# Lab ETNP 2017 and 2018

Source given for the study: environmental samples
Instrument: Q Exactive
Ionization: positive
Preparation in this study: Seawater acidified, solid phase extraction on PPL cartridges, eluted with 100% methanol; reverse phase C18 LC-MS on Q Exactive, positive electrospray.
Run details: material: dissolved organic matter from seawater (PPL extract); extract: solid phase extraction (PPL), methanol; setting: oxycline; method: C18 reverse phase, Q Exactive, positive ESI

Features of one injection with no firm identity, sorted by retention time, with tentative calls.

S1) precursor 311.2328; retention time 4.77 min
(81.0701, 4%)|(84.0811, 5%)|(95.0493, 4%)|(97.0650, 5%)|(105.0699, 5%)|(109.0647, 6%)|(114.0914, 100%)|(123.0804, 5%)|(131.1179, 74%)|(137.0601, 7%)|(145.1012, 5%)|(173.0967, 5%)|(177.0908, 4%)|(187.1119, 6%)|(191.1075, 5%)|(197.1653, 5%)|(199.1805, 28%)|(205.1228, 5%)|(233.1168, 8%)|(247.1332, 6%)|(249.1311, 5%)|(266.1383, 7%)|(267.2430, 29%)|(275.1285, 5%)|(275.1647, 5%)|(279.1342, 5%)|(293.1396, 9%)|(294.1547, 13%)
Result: Precursor loses CO2 to 267.2430. Ranked ion formulas (unconfirmed): C17H31N2O3+ (56% of fragment height). Under C17H31N2O3+: peaks explained: 267.2430 C16H31N2O+, 199.1805 C11H23N2O+, 197.1653 C11H21N2O+, 145.1012 C11H13+, 137.0601 C8H9O2+, 131.1179 C6H15N2O+, 123.0804 C8H11O+, 114.0914 C6H12NO+, 109.0647 C7H9O+, 105.0699 C8H9+, 97.0650 C6H9O+, 95.0493 C6H7O+, 84.0811 C5H10N+, 81.0701 C6H9+. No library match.

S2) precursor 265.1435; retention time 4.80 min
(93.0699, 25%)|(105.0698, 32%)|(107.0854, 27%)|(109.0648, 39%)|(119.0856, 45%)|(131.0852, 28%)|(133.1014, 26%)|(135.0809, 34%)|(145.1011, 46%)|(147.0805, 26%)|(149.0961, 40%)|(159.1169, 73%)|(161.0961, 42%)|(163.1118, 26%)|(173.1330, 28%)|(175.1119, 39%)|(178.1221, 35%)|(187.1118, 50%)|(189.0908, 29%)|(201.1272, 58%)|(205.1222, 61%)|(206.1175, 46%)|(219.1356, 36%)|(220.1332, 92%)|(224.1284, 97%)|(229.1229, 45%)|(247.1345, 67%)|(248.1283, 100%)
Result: Ion formula C15H21O4+; adduct and structure open.
Candidates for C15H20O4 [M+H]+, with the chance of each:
- 0.14 CC1=C2C3OC(=O)C(C)C3(O)CCC2(C)CCC1=O
- 0.86 none of these
Fragment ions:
- 93.0699 C7H9+
- 105.0698 C8H9+
- 107.0854 C8H11+
- 109.0648 C7H9O+
- 119.0856 C9H11+
- 131.0852 C10H11+
- 133.1014 C10H13+
- 135.0809 C9H11O+
- 145.1011 C11H13+
- 147.0805 C10H11O+
- 149.0961 C10H13O+
- 159.1169 C12H15+
- 161.0961 C11H13O+
- 163.1118 C11H15O+
- 173.1330 C13H17+ loss of C2H4O4
- 175.1119 C12H15O+ loss of C3H6O3
- 187.1118 C13H15O+ loss of C2H6O3
- 189.0908 C12H13O2+ loss of C3H8O2
- 201.1272 C14H17O+ loss of CH2O2 + H2O
- 205.1222 C13H17O2+ loss of C2H4O2
- 229.1229 C15H17O2+ loss of 2 H2O

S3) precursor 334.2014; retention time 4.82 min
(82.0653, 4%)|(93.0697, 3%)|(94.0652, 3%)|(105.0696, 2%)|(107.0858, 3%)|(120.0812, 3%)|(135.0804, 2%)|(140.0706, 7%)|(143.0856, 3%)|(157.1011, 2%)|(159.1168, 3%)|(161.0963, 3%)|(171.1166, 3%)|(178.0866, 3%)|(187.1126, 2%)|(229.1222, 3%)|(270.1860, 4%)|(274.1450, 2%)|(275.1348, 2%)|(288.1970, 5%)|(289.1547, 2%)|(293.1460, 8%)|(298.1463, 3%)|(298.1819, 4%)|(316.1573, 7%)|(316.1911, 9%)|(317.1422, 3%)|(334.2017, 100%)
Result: C19H28NO4+; most likely C19H27NO4 as [M+H]+. No structure assigned.
Fragment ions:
- 82.0653 C5H8N+
- 93.0697 C7H9+
- 94.0652 C6H8N+
- 105.0696 C8H9+
- 107.0858 C8H11+
- 120.0812 C8H10N+
- 135.0804 C9H11O+
- 140.0706 C7H10NO2+
- 143.0856 C11H11+
- 157.1011 C12H13+
- 159.1168 C12H15+
- 161.0963 C11H13O+
- 171.1166 C13H15+
- 178.0866 C10H12NO2+
- 187.1126 C13H15O+
- 229.1222 C15H17O2+
- 270.1860 C18H24NO+ loss of CH2O2 + H2O
- 274.1450 C16H20NO3+ loss of C3H8O
- 288.1970 C18H26NO2+ loss of CH2O2
- 316.1911 C19H26NO3+ loss of H2O
- 334.2017 C19H28NO4+ (precursor)

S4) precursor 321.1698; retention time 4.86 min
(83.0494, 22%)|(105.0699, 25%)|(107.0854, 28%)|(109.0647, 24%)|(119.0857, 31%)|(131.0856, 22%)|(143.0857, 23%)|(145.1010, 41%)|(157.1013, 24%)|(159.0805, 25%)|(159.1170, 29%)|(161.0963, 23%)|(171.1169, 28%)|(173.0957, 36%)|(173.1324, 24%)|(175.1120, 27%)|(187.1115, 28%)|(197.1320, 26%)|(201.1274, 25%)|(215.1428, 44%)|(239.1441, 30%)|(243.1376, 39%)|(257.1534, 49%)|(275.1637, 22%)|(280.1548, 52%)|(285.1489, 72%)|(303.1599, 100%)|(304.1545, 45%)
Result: Precursor loses H2O to 303.1599, 2 H2O to 285.1489, CH2O2 + H2O to 257.1534, C6H10O5 to 159.1170. Small ions: 173.1324 C13H17+, 171.1169 C13H15+, 159.1170 C12H15+, 157.1013 C12H13+, 145.1010 C11H13+, 143.0857 C11H11+, 131.0856 C10H11+, 119.0857 C9H11+, 109.0647 C7H9O+, 107.0854 C8H11+, 105.0699 C8H9+, 83.0494 C5H7O+. No formula scored well. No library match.

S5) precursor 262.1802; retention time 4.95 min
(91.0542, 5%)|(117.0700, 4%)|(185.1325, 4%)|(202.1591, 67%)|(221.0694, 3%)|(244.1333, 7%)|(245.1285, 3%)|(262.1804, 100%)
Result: C16H24NO2+; most likely C16H23NO2 as [M+H]+. No structure assigned.
Fragment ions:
- 91.0542 C7H7+
- 117.0700 C9H9+
- 185.1325 C14H17+ loss of C2H7NO2
- 202.1591 C14H20N+ loss of C2H4O2
- 262.1804 C16H24NO2+ (precursor)

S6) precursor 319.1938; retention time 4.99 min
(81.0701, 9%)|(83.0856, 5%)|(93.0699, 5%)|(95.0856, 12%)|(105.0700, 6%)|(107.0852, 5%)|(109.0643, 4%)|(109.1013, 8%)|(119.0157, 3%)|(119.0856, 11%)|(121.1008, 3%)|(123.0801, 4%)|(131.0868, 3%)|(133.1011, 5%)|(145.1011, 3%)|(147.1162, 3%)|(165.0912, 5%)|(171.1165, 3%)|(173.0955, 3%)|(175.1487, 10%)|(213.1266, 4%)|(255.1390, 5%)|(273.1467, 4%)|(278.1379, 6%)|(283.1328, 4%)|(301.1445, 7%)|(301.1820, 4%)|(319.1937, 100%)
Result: Ranked ion formulas (unconfirmed): C16H31O4S+ (69% of fragment height). Top candidate: [M+H]+ of C16H30O4S. Under C16H31O4S+: assigned ions: 175.1487 C13H19+, 173.0955 C12H13O+, 171.1165 C13H15+, 165.0912 C10H13O2+, 147.1162 C11H15+, 145.1011 C11H13+, 133.1011 C10H13+, 123.0801 C8H11O+, 121.1008 C9H13+, 119.0856 C9H11+, 119.0157 C4H7O2S+, 109.1013 C8H13+, 109.0643 C7H9O+, 107.0852 C8H11+, 105.0700 C8H9+, 95.0856 C7H11+, 93.0699 C7H9+, 83.0856 C6H11+, 81.0701 C6H9+. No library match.

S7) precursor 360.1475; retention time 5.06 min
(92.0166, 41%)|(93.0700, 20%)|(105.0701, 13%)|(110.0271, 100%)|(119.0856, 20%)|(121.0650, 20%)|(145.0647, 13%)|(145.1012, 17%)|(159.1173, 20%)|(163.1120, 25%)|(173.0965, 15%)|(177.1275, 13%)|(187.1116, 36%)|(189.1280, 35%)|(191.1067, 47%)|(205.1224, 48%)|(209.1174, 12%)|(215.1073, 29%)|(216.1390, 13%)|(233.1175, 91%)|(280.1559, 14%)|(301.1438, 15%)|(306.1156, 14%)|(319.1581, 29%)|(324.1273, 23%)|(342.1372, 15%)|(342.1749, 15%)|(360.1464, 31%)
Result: Ion formula probably C16H26NO6S+.
Fragment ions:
- 92.0166 C2H6NOS+
- 93.0700 C7H9+
- 105.0701 C8H9+
- 110.0271 C2H8NO2S+
- 119.0856 C9H11+
- 121.0650 C8H9O+
- 145.0647 C10H9O+
- 145.1012 C11H13+
- 159.1173 C12H15+
- 163.1120 C11H15O+
- 173.0965 C12H13O+
- 177.1275 C12H17O+
- 187.1116 C13H15O+
- 189.1280 C13H17O+
- 191.1067 C12H15O2+
- 205.1224 C13H17O2+
- 209.1174 C12H17O3+
- 215.1073 C14H15O2+
- 216.1390 C14H18NO+
- 233.1175 C14H17O3+
- 306.1156 C16H20NO3S+ loss of 3 H2O
- 324.1273 C16H22NO4S+ loss of 2 H2O
- 342.1372 C16H24NO5S+ loss of H2O
- 360.1464 C16H26NO6S+ (precursor)

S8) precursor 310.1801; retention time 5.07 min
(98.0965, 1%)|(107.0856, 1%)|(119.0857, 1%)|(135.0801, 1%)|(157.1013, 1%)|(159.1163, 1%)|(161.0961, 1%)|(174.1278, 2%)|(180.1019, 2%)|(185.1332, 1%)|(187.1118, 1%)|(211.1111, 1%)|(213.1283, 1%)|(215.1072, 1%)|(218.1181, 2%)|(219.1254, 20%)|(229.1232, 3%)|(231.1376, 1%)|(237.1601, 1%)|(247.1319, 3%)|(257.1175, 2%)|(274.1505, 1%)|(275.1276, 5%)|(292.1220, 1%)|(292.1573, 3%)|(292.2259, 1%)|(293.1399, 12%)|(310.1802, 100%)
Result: Ion formula probably C20H24NO2+.
Fragment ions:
- 98.0965 C6H12N+
- 107.0856 C8H11+
- 119.0857 C9H11+
- 135.0801 C9H11O+
- 157.1013 C12H13+
- 159.1163 C12H15+
- 161.0961 C11H13O+
- 174.1278 C12H16N+
- 180.1019 C10H14NO2+
- 185.1332 C14H17+
- 187.1118 C13H15O+
- 211.1111 C15H15O+ loss of C5H9NO
- 213.1283 C15H17O+ loss of C5H7NO
- 215.1072 C14H15O2+ loss of C6H9N
- 218.1181 C13H16NO2+ loss of C7H8
- 219.1254 C13H17NO2+•
- 229.1232 C15H17O2+ loss of C5H7N
- 231.1376 C15H19O2+ loss of C5H5N
- 310.1802 C20H24NO2+ (precursor)

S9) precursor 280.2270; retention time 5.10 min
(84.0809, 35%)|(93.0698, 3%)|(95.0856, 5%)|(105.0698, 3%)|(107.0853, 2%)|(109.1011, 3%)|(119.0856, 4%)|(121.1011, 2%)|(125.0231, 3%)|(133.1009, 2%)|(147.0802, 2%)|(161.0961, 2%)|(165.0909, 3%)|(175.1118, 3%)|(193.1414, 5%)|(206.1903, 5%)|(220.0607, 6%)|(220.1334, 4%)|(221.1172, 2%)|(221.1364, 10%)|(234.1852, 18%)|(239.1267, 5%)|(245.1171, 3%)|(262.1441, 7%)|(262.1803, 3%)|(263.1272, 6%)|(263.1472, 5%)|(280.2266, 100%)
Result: Ion formula probably C17H30NO2+.
Fragment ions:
- 84.0809 C5H10N+
- 93.0698 C7H9+
- 95.0856 C7H11+
- 105.0698 C8H9+
- 107.0853 C8H11+
- 109.1011 C8H13+
- 119.0856 C9H11+
- 121.1011 C9H13+
- 133.1009 C10H13+
- 147.0802 C10H11O+
- 165.0909 C10H13O2+
- 206.1903 C14H24N+ loss of C3H6O2
- 234.1852 C15H24NO+ loss of C2H6O
- 280.2266 C17H30NO2+ (precursor)

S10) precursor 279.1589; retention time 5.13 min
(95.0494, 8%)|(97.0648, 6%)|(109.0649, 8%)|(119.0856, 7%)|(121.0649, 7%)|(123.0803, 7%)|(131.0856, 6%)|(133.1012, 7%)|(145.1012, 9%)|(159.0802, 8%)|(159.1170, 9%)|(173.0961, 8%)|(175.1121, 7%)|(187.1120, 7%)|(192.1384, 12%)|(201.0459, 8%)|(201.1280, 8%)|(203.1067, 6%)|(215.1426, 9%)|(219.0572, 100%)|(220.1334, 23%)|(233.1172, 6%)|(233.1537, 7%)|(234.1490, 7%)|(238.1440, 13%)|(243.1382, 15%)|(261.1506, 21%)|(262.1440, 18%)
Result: Ion formula C16H23O4+; adduct and structure open. A better scan would help confirm this.

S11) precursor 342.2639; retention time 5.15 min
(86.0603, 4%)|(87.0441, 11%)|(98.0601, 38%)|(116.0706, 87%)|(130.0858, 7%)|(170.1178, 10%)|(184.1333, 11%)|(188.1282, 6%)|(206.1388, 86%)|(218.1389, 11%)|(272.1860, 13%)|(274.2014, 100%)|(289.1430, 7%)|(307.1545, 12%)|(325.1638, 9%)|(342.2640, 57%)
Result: Ion formula probably C19H36NO4+.
Fragment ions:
- 86.0603 C4H8NO+
- 87.0441 C4H7O2+
- 98.0601 C5H8NO+
- 116.0706 C5H10NO2+
- 130.0858 C6H12NO2+
- 170.1178 C9H16NO2+
- 184.1333 C10H18NO2+
- 188.1282 C9H18NO3+
- 206.1388 C9H20NO4+
- 218.1389 C10H20NO4+
- 272.1860 C14H26NO4+ loss of C5H10
- 274.2014 C14H28NO4+ loss of C5H8
- 342.2640 C19H36NO4+ (precursor)

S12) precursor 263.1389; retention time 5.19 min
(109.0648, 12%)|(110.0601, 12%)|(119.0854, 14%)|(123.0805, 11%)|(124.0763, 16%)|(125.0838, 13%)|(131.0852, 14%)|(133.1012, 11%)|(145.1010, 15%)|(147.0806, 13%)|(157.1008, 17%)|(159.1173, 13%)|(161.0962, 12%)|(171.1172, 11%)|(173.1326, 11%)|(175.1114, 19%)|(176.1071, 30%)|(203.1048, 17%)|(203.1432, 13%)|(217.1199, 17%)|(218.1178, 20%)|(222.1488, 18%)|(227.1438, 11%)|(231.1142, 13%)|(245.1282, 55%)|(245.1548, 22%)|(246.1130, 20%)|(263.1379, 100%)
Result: Ion formula probably C14H19N2O3+.
Candidates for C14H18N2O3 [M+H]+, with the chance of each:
- 0.24 Reposal, CCC1(C2=CC3CCC(C2)C3)C(=O)NC(=O)NC1=O
- 0.05 Methohexital, C=CCC1(C(C)C#CCC)C(=O)NC(=O)N(C)C1=O
- 0.71 none of these
Fragment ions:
- 109.0648 C7H9O+
- 110.0601 C6H8NO+
- 119.0854 C9H11+
- 123.0805 C8H11O+
- 124.0763 C7H10NO+
- 131.0852 C10H11+
- 133.1012 C10H13+
- 145.1010 C11H13+
- 147.0806 C10H11O+
- 157.1008 C12H13+
- 159.1173 C12H15+
- 161.0962 C11H13O+
- 171.1172 C13H15+ loss of CH4N2O3
- 173.1326 C13H17+ loss of CH2N2O3
- 175.1114 C12H15O+ loss of C2H4N2O2
- 176.1071 C11H14NO+ loss of C3H5NO2
- 218.1178 C13H16NO2+ loss of CH3NO
- 245.1282 C14H17N2O2+ loss of H2O
- 246.1130 C14H16NO3+ loss of NH3
- 263.1379 C14H19N2O3+ (precursor)

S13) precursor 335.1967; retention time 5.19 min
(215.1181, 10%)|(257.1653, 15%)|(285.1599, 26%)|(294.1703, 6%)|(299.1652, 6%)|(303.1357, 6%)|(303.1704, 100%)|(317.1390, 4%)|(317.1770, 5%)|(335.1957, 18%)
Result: C18H27N2O4+; most likely C18H26N2O4 as [M+H]+. No structure assigned.
Fragment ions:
- 215.1181 C13H15N2O+
- 257.1653 C16H21N2O+ loss of C2H6O3
- 285.1599 C17H21N2O2+ loss of CH6O2
- 294.1703 C16H24NO4+ loss of C2H3N
- 303.1704 C17H23N2O3+ loss of CH4O
- 335.1957 C18H27N2O4+ (precursor)

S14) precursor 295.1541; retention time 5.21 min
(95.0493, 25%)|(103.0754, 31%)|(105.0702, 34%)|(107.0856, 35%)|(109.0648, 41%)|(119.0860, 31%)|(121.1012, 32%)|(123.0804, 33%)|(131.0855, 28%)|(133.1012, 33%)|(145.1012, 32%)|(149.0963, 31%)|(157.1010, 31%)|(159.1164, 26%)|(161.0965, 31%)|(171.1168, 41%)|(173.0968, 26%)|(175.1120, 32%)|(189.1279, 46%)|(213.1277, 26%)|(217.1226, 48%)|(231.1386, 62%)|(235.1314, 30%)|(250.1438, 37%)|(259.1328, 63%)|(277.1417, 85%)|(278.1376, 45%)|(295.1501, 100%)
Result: Precursor loses 2 H2O to 259.1328, CH2O2 + H2O to 231.1386, C6H10O4 to 149.0963, C6H10O5 to 133.1012. Small ions: 171.1168 C13H15+, 159.1164 C12H15+, 157.1010 C12H13+, 149.0963 C10H13O+, 145.1012 C11H13+, 133.1012 C10H13+, 131.0855 C10H11+, 123.0804 C8H11O+, 121.1012 C9H13+, 119.0860 C9H11+, 109.0648 C7H9O+, 107.0856 C8H11+, 105.0702 C8H9+, 103.0754 C5H11O2+, 95.0493 C6H7O+. No formula scored well. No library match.

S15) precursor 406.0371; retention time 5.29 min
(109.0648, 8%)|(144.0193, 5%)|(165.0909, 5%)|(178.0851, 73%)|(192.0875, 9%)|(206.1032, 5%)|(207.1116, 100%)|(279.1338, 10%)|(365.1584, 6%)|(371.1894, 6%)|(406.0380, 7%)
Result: Small ions: 109.0648 C7H9O+. No formula scored well. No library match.
